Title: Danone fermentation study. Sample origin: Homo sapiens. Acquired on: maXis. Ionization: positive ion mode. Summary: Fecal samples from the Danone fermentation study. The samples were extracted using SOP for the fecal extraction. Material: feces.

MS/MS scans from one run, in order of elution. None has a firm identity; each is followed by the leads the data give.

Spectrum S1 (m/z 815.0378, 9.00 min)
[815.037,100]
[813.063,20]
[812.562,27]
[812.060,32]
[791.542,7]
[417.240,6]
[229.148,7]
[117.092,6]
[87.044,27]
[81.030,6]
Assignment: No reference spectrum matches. No confident formula. By mass alone: 87.044 C4H7O2+.

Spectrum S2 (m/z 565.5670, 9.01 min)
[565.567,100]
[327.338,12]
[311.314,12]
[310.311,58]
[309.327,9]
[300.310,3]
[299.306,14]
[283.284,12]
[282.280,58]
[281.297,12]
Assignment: Likely N-[2-(hexadecanoylamino)ethyl]octadecanamide, CCCCCCCCCCCCCCCCCC(=O)NCCNC(=O)CCCCCCCCCCCCCCC or a close isomer (C36H72N2O2, [M+H]+). Likely class: Fatty Acyls.
Structure candidates for C36H72N2O2 [M+H]+, most likely first: N-[2-(hexadecanoylamino)ethyl]octadecanamide, CCCCCCCCCCCCCCCCCC(=O)NCCNC(=O)CCCCCCCCCCCCCCC: 0.73; not listed: 0.27

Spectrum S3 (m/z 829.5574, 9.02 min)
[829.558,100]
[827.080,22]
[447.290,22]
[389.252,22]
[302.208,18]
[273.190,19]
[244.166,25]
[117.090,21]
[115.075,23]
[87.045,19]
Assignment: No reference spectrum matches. No confident formula. By mass alone: 115.075 C6H11O2+.

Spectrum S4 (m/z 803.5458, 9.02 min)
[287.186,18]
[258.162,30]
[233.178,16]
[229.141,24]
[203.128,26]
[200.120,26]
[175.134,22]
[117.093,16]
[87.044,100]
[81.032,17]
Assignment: Best ion formula, uncertain: C48H76NaO8+. This scan alone may not settle the call.

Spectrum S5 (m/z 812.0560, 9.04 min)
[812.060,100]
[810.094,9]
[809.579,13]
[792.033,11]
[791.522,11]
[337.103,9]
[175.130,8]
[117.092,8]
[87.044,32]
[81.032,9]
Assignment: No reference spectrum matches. No confident formula. By mass alone: 117.092 C6H13O2+, 87.044 C4H7O2+.

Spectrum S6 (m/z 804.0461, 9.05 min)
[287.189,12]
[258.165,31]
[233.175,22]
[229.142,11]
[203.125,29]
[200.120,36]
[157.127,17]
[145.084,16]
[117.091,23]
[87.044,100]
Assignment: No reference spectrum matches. No confident formula. By mass alone: 117.091 C6H13O2+, 87.044 C4H7O2+.

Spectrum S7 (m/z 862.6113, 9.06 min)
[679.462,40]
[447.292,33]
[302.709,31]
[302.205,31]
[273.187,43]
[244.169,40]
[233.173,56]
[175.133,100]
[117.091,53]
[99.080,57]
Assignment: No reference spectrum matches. No confident formula. By mass alone: 117.091 C6H13O2+, 99.080 C6H11O+.

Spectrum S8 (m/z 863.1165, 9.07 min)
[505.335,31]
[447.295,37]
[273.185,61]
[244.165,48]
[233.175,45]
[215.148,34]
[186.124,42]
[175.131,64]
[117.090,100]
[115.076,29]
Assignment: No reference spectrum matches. No confident formula. By mass alone: 115.076 C6H11O2+.

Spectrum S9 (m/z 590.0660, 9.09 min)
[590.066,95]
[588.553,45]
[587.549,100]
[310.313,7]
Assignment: Reads as inorganic or metal-containing ion. This scan alone may not settle the call.

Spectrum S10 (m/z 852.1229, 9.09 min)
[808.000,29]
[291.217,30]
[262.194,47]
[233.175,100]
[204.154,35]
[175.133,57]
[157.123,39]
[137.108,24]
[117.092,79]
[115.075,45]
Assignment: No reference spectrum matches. No confident formula. By mass alone: 157.123 C9H17O2+, 117.092 C6H13O2+.

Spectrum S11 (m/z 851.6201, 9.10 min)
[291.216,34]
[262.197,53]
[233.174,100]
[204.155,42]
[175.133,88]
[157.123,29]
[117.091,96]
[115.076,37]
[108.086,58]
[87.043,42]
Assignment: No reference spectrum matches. No confident formula. By mass alone: 117.091 C6H13O2+, 115.076 C6H11O2+.

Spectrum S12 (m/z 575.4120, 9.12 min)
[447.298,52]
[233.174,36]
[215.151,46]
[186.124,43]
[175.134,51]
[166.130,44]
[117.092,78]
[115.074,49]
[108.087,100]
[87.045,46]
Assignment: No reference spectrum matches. No confident formula.

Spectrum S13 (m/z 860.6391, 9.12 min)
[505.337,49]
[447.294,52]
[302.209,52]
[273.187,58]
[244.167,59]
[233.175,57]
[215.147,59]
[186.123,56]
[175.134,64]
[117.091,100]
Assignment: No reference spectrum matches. No confident formula. By mass alone: 117.091 C6H13O2+.

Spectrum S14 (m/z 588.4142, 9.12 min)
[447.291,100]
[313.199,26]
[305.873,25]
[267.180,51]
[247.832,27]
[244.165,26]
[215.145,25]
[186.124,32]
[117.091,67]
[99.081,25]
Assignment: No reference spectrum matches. No confident formula. By mass alone: 117.091 C6H13O2+, 99.081 C6H11O+.

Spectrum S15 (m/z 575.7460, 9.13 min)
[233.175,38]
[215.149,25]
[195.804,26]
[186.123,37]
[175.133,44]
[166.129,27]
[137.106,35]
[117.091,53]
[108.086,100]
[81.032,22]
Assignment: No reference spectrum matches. No confident formula. By mass alone: 117.091 C6H13O2+.

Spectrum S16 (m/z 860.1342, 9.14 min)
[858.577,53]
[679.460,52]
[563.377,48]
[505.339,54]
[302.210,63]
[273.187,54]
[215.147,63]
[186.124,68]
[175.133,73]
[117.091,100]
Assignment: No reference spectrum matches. No confident formula. By mass alone: 117.091 C6H13O2+.

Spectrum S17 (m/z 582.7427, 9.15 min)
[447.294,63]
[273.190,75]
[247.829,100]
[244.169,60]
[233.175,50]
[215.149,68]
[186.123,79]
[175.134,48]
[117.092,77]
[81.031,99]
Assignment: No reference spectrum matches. No confident formula.

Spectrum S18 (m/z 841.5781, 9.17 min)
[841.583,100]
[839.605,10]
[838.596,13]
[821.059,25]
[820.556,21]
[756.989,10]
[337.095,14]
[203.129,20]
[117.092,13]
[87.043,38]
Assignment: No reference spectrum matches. No confident formula. By mass alone: 117.092 C6H13O2+.

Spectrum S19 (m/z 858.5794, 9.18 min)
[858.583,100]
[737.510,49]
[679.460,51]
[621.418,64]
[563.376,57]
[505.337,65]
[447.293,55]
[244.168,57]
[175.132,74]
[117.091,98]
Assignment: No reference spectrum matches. No confident formula. By mass alone: 117.091 C6H13O2+.

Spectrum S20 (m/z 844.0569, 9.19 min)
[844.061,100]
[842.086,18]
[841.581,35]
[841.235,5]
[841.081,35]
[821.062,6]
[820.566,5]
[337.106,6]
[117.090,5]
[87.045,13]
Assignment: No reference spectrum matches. No confident formula. By mass alone: 87.045 C4H7O2+.

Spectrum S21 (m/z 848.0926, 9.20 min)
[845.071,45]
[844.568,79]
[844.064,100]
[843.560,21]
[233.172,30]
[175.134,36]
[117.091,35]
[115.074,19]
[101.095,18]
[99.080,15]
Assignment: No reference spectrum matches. No confident formula.

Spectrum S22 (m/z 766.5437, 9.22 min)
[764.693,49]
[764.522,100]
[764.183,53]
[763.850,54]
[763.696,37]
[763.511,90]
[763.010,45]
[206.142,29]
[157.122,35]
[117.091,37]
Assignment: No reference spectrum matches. No confident formula. By mass alone: 117.091 C6H13O2+.

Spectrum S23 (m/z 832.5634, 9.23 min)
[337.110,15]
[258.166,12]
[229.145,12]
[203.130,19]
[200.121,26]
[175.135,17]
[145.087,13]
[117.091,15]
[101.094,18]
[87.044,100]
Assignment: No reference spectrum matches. No confident formula. By mass alone: 117.091 C6H13O2+, 87.044 C4H7O2+.

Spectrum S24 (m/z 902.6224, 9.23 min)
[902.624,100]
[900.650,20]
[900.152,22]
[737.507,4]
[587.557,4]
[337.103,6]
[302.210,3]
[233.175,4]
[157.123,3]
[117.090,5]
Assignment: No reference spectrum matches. No confident formula.

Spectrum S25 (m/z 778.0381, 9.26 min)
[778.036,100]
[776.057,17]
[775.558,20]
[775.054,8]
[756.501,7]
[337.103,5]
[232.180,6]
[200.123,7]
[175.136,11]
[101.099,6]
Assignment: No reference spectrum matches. No confident formula.

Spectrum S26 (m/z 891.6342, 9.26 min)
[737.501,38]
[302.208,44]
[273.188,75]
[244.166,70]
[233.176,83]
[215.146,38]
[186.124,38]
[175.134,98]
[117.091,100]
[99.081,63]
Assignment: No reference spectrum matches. No confident formula. By mass alone: 117.091 C6H13O2+, 99.081 C6H11O+.

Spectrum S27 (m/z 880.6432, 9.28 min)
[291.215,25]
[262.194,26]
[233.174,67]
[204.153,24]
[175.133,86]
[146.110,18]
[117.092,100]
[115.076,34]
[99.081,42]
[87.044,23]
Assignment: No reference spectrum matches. No confident formula. By mass alone: 117.092 C6H13O2+, 87.044 C4H7O2+.

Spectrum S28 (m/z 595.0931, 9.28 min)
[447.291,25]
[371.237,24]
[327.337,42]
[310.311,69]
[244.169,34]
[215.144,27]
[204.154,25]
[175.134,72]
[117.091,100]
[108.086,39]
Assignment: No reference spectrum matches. No confident formula. By mass alone: 117.091 C6H13O2+.

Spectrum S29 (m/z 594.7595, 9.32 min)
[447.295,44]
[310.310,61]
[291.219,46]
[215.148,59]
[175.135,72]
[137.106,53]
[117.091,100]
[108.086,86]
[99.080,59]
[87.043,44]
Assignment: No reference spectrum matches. No confident formula. By mass alone: 117.091 C6H13O2+, 99.080 C6H11O+.

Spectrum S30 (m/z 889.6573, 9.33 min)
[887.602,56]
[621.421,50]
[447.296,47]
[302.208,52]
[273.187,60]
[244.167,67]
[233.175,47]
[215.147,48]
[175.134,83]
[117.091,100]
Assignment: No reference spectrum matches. No confident formula. By mass alone: 117.091 C6H13O2+.

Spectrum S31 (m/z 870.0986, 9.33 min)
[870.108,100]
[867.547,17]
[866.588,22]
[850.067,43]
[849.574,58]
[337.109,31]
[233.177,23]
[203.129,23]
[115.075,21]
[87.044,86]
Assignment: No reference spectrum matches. No confident formula. By mass alone: 115.075 C6H11O2+, 87.044 C4H7O2+.

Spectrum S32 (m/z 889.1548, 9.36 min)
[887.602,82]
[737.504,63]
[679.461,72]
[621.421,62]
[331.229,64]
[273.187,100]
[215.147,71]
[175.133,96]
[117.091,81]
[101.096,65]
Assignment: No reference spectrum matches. No confident formula. By mass alone: 117.091 C6H13O2+, 101.096 C6H13O+.

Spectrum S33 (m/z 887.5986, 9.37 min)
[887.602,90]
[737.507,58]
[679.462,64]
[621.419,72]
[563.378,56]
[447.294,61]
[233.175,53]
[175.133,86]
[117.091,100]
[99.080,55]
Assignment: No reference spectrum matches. No confident formula. By mass alone: 117.091 C6H13O2+.

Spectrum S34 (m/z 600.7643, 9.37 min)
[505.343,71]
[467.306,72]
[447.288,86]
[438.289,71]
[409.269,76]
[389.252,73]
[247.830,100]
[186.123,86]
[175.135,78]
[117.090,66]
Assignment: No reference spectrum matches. No confident formula.
